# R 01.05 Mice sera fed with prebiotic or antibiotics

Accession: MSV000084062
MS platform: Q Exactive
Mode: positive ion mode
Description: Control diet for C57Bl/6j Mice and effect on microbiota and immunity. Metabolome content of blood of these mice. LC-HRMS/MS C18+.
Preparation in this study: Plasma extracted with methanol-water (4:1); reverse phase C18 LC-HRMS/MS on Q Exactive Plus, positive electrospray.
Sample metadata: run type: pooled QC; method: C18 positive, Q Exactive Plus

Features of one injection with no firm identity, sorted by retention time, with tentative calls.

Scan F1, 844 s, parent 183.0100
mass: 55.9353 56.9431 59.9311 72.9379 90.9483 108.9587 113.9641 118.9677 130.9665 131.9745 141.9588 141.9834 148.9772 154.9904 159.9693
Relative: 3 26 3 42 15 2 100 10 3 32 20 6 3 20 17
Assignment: Reads as inorganic or metal-containing ion. Confidence 0.80.

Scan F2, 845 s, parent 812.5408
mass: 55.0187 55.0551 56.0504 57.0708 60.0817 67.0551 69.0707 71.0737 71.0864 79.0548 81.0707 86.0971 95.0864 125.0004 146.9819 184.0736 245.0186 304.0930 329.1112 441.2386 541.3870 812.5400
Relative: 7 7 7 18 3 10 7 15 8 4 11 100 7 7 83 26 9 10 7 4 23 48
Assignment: A weak lead: PC 34:2;O2, C42H80NO10P, [M+Na]+. Confidence 0.51.
Annotated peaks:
55.0187: C3H3O+
55.0551: C4H7+
56.0504: C3H6N+
57.0708: C4H9+
67.0551: C5H7+
69.0707: C5H9+
71.0864: C5H11+
79.0548: C6H7+
81.0707: C6H9+
86.0971: C5H12N+
95.0864: C7H11+
146.9819: C2H5NaO4P+
304.0930: C10H20NNaO6P+
812.5400: C42H80NNaO10P+ precursor

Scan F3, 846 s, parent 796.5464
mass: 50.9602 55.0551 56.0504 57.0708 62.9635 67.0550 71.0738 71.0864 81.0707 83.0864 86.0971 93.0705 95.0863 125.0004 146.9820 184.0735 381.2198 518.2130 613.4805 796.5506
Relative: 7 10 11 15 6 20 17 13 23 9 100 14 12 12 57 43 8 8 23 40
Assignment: Ion formula probably C42H80NNaO9P+. This ion alone may not settle the call. Confidence 0.82.
Annotated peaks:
55.0551: C4H7+
56.0504: C3H6N+
57.0708: C4H9+
67.0550: C5H7+
71.0864: C5H11+
81.0707: C6H9+
83.0864: C6H11+
86.0971: C5H12N+
93.0705: C7H9+
95.0863: C7H11+
146.9820: C2H5NaO4P+
796.5506: C42H80NNaO9P+ precursor

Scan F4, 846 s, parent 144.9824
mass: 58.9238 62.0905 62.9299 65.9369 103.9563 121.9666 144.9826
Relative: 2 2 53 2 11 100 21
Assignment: Reads as inorganic or metal-containing ion. Confidence 0.80.

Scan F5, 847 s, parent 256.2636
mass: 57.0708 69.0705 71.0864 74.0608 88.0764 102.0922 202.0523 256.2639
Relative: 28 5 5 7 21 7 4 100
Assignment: [M+H]+ of C16H33NO; probably Palmitamide, CCCCCCCCCCCCCCCC(N)=O or a near isomer. Confidence 0.85.
Chance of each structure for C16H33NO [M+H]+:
85% Palmitamide, CCCCCCCCCCCCCCCC(N)=O
15% not listed
Annotated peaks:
57.0708: C4H9+ (C12H25NO lost)
69.0705: C5H9+ (C11H25NO lost)
71.0864: C5H11+ (C11H23NO lost)
74.0608: C3H8NO+ (C13H26 lost)
88.0764: C4H10NO+ (C12H24 lost)
102.0922: C5H12NO+ (C11H22 lost)
256.2639: C16H34NO+ precursor

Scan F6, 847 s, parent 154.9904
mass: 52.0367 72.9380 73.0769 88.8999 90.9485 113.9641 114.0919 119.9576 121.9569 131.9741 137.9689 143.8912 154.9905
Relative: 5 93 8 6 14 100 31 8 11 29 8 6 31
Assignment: Reads as inorganic or metal-containing ion. Confidence 0.80.

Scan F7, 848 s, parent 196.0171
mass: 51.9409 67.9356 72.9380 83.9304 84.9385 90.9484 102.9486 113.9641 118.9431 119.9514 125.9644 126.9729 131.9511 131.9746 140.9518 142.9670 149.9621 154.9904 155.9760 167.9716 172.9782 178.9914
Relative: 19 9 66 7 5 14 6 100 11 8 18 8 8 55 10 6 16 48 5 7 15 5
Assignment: Reads as inorganic or metal-containing ion. Confidence 0.80.

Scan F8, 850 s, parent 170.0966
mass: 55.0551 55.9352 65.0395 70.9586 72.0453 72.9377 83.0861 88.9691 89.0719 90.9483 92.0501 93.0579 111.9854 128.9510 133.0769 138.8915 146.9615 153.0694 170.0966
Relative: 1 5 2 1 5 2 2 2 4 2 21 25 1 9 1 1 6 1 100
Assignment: Ion formula probably C12H12N+. Confidence 0.85.
Annotated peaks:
55.0551: C4H7+ (C8H5N lost)
65.0395: C5H5+ (C7H7N lost)
92.0501: C6H6N+ (C6H6 lost)
93.0579: C6H7N+•
170.0966: C12H12N+ precursor

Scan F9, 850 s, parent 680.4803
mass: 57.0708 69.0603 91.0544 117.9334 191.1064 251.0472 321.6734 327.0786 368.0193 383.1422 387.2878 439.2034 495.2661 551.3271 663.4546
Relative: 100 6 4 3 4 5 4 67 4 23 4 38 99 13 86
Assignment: [M+NH4]+ of C42H63O4P, probably Tris(2,4-di-tert-butylphenyl)phosphate, CC(C)(C)c1ccc(OP(=O)(Oc2ccc(C(C)(C)C)cc2C(C)(C)C)Oc2ccc(C(C)(C)C)cc2C(C)(C)C)c(C(C)(C)C)c1. Confidence 0.73.
Chance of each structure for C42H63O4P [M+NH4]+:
73% Tris(2,4-di-tert-butylphenyl)phosphate, CC(C)(C)c1ccc(OP(=O)(Oc2ccc(C(C)(C)C)cc2C(C)(C)C)Oc2ccc(C(C)(C)C)cc2C(C)(C)C)c(C(C)(C)C)c1
27% not listed
Annotated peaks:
57.0708: C4H9+ (piece *C(C)(C)C)
91.0544: C7H7+
251.0472: C12H12O4P+
327.0786: C18H16O4P+
383.1422: C22H24O4P+
439.2034: C26H32O4P+
495.2661: C30H40O4P+ (C12H27N lost)
663.4546: C42H64O4P+ (NH3 lost)

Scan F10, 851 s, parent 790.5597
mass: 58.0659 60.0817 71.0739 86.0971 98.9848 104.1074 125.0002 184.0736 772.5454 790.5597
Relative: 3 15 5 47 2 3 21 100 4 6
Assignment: A weak lead: PC 34:2;O2, C42H80NO10P, [M+H]+. Confidence 0.64.
Annotated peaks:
60.0817: C3H10N+
86.0971: C5H12N+
125.0002: C2H6O4P+
184.0736: C5H15NO4P+
790.5597: C42H81NO10P+ precursor

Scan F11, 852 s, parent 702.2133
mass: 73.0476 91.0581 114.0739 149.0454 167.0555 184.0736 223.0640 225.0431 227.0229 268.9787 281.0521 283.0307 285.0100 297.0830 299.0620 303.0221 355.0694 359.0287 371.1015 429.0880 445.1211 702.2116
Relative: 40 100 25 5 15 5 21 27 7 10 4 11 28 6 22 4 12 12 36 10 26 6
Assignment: Reads as siloxane background ion. Confidence 0.95.

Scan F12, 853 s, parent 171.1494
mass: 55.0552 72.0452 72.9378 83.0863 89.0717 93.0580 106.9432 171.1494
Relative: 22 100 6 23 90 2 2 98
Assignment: Ion C9H19N2O+, likely [M+H]+ of C9H18N2O; structure open. Confidence 0.90.
Chance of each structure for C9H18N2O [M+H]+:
28% 3-Cyclohexyl-1,1-dimethylurea, CN(C)C(=O)NC1CCCCC1
72% not listed
Annotated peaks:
55.0552: C4H7+ (C5H12N2O lost)
72.0452: C3H6NO+ (C6H13N lost)
83.0863: C6H11+ (C3H8N2O lost)
89.0717: C3H9N2O+ (C6H10 lost)
171.1494: C9H19N2O+ precursor

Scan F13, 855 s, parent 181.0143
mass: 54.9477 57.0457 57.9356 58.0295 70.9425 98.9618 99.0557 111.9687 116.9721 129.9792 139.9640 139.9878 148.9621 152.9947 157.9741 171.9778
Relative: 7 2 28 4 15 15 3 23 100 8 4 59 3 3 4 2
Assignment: Reads as inorganic or metal-containing ion. Confidence 0.80.

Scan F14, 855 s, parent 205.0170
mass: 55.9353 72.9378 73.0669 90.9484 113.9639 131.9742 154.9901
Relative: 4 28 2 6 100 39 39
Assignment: Reads as inorganic or metal-containing ion. Confidence 0.80.

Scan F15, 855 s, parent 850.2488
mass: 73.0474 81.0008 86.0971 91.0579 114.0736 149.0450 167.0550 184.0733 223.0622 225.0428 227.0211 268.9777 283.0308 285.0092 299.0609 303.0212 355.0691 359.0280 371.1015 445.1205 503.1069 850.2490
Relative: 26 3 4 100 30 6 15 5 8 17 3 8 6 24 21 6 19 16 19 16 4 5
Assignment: Reads as siloxane background ion. Confidence 0.95.
